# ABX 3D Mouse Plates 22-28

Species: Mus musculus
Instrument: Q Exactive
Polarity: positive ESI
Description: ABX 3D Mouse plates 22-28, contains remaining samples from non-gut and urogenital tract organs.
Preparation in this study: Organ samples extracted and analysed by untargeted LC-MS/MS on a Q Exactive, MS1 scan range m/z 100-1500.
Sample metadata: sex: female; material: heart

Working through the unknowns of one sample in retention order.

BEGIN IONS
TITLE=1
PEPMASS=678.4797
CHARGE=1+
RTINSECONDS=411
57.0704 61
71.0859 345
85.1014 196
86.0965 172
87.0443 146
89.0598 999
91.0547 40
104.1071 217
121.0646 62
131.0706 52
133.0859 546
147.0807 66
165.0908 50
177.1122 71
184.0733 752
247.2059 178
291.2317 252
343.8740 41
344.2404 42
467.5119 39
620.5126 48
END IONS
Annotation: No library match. Formula: undetermined. Fragments with one fitting formula: 133.0859 C6H13O3+, 131.0706 C6H11O3+, 121.0646 C8H9O+, 104.1071 C5H14NO+, 89.0598 C4H9O2+, 87.0443 C4H7O2+, 86.0965 C5H12N+, 85.1014 C6H13+, 71.0859 C5H11+, 57.0704 C4H9+.

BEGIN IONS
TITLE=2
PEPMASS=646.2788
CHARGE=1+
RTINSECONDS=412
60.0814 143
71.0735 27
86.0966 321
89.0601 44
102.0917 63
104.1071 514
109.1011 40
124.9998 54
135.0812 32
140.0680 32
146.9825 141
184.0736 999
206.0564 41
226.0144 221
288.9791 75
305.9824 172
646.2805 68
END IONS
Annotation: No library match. Formula: undetermined. Fragments with one fitting formula: 104.1071 C5H14NO+, 102.0917 C5H12NO+, 86.0966 C5H12N+, 60.0814 C3H10N+.

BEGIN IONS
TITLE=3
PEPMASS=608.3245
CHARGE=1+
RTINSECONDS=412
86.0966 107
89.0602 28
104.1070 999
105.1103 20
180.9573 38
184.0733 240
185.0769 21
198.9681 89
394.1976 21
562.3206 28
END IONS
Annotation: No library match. Formula: undetermined. Fragments with one fitting formula: 104.1070 C5H14NO+, 86.0966 C5H12N+.

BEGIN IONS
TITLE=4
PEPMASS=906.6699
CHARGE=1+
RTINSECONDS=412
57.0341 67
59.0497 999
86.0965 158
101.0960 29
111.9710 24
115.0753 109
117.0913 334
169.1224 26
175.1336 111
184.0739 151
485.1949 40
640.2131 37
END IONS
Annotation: Likely CC(O)COC(C)COC(C)COC(C)COC(C)COC(C)COC(C)COC(C)COC(C)COC(C)COC(C)COC(C)COC(C)COC(C)COC(C)CO (C45H92O16, [M+NH4]+). Estimated probability 0.76.
Possible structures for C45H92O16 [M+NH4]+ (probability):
CC(O)COC(C)COC(C)COC(C)COC(C)COC(C)COC(C)COC(C)COC(C)COC(C)COC(C)COC(C)COC(C)COC(C)COC(C)CO, p=0.76
not listed, p=0.24
Fragment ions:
57.0341 C3H5O+
59.0497 C3H7O+
115.0753 C6H11O2+
117.0913 C6H13O2+
175.1336 C9H19O3+
184.0739 C9H12O4+•

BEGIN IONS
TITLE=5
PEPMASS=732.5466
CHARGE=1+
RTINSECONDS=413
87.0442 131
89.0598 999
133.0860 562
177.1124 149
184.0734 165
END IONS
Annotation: Tentatively CCCCCCCCCCCCOCCOCCOCCOCCOCCOCCOCCOCCOCCOCCOCCOCCO or a related isomer (C36H74O13, [M+NH4]+). Estimated probability 0.59.
Possible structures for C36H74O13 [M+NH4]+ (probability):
CCCCCCCCCCCCOCCOCCOCCOCCOCCOCCOCCOCCOCCOCCOCCOCCO, p=0.59
CCCCCCCCCCCCC(O)COCCOCCOCCOCCOCCOCCOCCOCCOCCOCCOCCO, p=0.03
not listed, p=0.38
Fragment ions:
87.0442 C4H7O2+
89.0598 C4H9O2+
133.0860 C6H13O3+
177.1124 C8H17O4+
184.0734 C9H12O4+•

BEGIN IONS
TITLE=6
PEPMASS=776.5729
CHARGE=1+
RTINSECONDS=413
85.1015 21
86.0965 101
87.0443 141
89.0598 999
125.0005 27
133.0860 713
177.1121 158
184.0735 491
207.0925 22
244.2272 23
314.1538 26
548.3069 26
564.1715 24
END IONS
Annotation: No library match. Formula: undetermined. Fragments with one fitting formula: 133.0860 C6H13O3+, 89.0598 C4H9O2+, 87.0443 C4H7O2+, 86.0965 C5H12N+.

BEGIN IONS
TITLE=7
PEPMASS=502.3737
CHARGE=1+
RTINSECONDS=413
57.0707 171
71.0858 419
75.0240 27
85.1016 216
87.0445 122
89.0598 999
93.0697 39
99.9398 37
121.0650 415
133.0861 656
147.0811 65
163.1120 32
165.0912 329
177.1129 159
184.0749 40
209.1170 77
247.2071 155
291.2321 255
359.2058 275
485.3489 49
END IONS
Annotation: Tentatively CCCCCCCCCc1ccc(OCCOCCOCCOCCOCCOCCO)cc1 or a related isomer (C27H48O7, [M+NH4]+). Estimated probability 0.51.
Possible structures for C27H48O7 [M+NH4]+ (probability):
CCCCCCC(C)(C)c1ccc(OCCOCCOCCOCCOCCOCCO)cc1, p=0.21
CCCCCCCCCc1ccc(OCCOCCOCCOCCOCCOCCO)cc1, p=0.14
not listed, p=0.65
Fragment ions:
57.0707 C4H9+
71.0858 C5H11+
85.1016 C6H13+
87.0445 C4H7O2+
121.0650 C8H9O+
147.0811 C10H11O+
165.0912 C10H13O2+
209.1170 C12H17O3+
359.2058 C18H31O7+ loss of C9H21N
485.3489 C27H49O7+ loss of NH3

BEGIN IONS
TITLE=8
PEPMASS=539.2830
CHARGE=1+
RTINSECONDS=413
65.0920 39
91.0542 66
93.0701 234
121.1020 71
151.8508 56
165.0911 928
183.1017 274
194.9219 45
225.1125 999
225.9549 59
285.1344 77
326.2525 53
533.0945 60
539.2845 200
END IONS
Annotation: Ion C26H44NaO10+, likely [M+Na]+ of C26H44O10; structure open. Estimated probability 0.87.
Fragment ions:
91.0542 C7H7+
93.0701 C7H9+
121.1020 C9H13+
165.0911 C10H13O2+
183.1017 C10H15O3+
225.1125 C12H17O4+
285.1344 C14H21O6+
539.2845 C26H44NaO10+ (precursor)

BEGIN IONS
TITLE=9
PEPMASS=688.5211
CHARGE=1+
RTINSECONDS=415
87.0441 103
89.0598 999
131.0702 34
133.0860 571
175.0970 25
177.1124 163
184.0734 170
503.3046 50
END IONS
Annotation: Ion C34H74NO12+, likely [M+NH4]+ of C34H70O12; structure open. Estimated probability 0.88.
Possible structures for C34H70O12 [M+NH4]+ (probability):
CCCCCCCCCCCCOCCOCCOCCOCCOCCOCCOCCOCCOCCOCCOCCO, p=0.36
CCCCCCCCCCC(C)OCCOCCOCCOCCOCCOCCOCCOCCOCCOCCOCCO (in silico), p=0.04
not listed, p=0.60
Fragment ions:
87.0441 C4H7O2+
89.0598 C4H9O2+
133.0860 C6H13O3+
177.1124 C8H17O4+
184.0734 C9H12O4+•

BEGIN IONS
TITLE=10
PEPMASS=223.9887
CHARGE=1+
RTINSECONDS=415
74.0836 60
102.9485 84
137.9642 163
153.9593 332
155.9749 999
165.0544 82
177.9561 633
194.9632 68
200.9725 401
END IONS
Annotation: Reads as inorganic or metal-containing ion. Estimated probability 0.80.

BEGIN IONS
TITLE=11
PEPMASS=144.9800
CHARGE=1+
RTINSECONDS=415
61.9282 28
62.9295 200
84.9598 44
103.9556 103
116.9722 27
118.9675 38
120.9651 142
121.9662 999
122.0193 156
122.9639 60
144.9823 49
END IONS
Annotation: Reads as inorganic or metal-containing ion. Estimated probability 0.80.

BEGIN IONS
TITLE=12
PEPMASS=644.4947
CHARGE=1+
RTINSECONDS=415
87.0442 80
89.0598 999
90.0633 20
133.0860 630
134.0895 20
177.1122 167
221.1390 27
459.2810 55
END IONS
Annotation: Ion C32H70NO11+, likely [M+NH4]+ of C32H66O11; structure open. Estimated probability 0.90.
Possible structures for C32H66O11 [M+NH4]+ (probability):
CCCCCCCCCCCCOCCOCCOCCOCCOCCOCCOCCOCCOCCOCCO, p=0.37
CC(C)CC(C)CC(CC(C)C)OCCOCCOCCOCCOCCOCCOCCOCCOCCOCCO, p=0.06
CCCCCCCCCCC(C)OCCOCCOCCOCCOCCOCCOCCOCCOCCOCCO (in silico), p=0.04
not listed, p=0.53
Fragment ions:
87.0442 C4H7O2+
89.0598 C4H9O2+
133.0860 C6H13O3+
177.1122 C8H17O4+
459.2810 C20H43O11+ loss of C12H27N

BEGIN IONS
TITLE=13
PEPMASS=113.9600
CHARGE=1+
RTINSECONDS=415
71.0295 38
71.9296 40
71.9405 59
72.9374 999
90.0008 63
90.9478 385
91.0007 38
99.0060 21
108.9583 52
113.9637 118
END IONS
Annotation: Reads as inorganic or metal-containing ion. Estimated probability 0.80.

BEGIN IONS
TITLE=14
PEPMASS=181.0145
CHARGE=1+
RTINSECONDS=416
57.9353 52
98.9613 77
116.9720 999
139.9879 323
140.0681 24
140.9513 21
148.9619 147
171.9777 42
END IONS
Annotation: Reads as inorganic or metal-containing ion. Estimated probability 0.80.

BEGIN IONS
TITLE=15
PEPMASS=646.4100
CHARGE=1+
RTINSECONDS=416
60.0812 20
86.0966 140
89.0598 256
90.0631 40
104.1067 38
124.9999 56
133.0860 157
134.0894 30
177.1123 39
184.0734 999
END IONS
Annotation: Ion formula probably C33H61NO9P+.
Fragment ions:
86.0966 C5H12N+
124.9999 C2H6O4P+
184.0734 C5H15NO4P+

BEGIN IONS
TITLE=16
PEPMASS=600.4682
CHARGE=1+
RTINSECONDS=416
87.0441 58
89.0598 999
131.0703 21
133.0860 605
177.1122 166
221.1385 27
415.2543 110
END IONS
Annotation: [M+NH4]+ of C30H62O10; probably Polidocanol, CCCCCCCCCCCCOCCOCCOCCOCCOCCOCCOCCOCCOCCO or a near isomer. Likely class: Organooxygen compounds. Estimated probability 0.86.
Possible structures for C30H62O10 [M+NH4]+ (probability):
Polidocanol, CCCCCCCCCCCCOCCOCCOCCOCCOCCOCCOCCOCCOCCO, p=0.86
not listed, p=0.14
Fragment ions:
87.0441 C4H7O2+
89.0598 C4H9O2+
133.0860 C6H13O3+
177.1122 C8H17O4+
415.2543 C18H39O10+ loss of C12H27N

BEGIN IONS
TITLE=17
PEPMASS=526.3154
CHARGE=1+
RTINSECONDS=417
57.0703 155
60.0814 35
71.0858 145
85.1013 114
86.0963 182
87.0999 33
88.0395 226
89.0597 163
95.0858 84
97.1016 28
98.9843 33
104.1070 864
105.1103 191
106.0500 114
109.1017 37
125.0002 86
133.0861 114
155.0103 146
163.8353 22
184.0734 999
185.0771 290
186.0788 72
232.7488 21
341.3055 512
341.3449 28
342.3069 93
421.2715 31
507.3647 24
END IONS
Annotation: Tentatively the lipid LPS 18:0 (C24H48NO9P, [M+H]+). Estimated probability 0.89.
Fragment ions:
57.0703 C4H9+
71.0858 C5H11+
85.1013 C6H13+
86.0963 C5H12N+
88.0395 C3H6NO2+
89.0597 C4H9O2+
95.0858 C7H11+
104.1070 C5H14NO+
106.0500 C3H8NO3+
125.0002 C2H6O4P+
133.0861 C6H13O3+
155.0103 C3H8O5P+
184.0734 C5H15NO4P+
341.3055 C21H41O3+ loss of C3H8NO6P

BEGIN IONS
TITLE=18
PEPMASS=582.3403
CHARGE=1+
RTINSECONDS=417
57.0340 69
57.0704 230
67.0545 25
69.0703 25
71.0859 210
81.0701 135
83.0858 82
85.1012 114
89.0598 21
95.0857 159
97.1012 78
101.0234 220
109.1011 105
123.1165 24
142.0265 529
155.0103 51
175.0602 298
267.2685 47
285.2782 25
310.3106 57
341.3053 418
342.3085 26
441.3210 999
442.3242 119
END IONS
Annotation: Tentatively the lipid PE 22:1;O2 (C27H52NO10P, [M+H]+). Estimated probability 0.89.
Fragment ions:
57.0340 C3H5O+
57.0704 C4H9+
71.0859 C5H11+
81.0701 C6H9+
83.0858 C6H11+
85.1012 C6H13+
95.0857 C7H11+
97.1012 C7H13+
101.0234 C4H5O3+
109.1011 C8H13+
142.0265 C2H9NO4P+
155.0103 C3H8O5P+
175.0602 C7H11O5+
267.2685 C18H35O+
310.3106 C20H40NO+
341.3053 C21H41O3+
441.3210 C25H45O6+ loss of C2H8NO4P

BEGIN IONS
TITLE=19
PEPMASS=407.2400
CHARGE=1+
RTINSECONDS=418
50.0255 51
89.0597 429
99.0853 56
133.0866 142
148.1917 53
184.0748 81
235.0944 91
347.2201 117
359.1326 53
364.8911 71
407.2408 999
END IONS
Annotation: Ion formula probably C21H36NaO6+. Estimated probability 0.72.
Possible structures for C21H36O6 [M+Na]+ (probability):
[2-acetyloxy-3-(5-decyl-2-oxooxolan-3-yl)propyl] acetate, CCCCCCCCCCC1CC(CC(COC(C)=O)OC(C)=O)C(=O)O1, p=0.11
not listed, p=0.89
Fragment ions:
235.0944 C11H16NaO4+ loss of C10H20O2
347.2201 C19H32NaO4+ loss of C2H4O2
407.2408 C21H36NaO6+ (precursor)
